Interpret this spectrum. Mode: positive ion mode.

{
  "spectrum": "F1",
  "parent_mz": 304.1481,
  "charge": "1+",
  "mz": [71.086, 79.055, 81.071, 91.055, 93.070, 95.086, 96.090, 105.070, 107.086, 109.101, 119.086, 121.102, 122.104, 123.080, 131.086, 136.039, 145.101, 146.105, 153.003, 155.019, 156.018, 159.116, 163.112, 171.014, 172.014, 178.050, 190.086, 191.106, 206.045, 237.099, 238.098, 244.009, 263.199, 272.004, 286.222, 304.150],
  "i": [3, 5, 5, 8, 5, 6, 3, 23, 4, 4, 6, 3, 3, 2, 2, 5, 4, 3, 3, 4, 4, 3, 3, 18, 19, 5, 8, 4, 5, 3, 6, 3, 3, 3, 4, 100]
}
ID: Fragments with one fitting formula: 163.112 C11H15O+, 131.086 C10H11+, 123.080 C8H11O+, 121.102 C9H13+, 119.086 C9H11+, 109.101 C8H13+, 107.086 C8H11+, 105.070 C8H9+, 95.086 C7H11+, 93.070 C7H9+, 91.055 C7H7+, 81.071 C6H9+, 79.055 C6H7+, 71.086 C5H11+. Eluted at 12.7 min.

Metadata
Source given for the study: Streptomyces
Instrument: Q Exactive
Run details: extract: methanol
Project: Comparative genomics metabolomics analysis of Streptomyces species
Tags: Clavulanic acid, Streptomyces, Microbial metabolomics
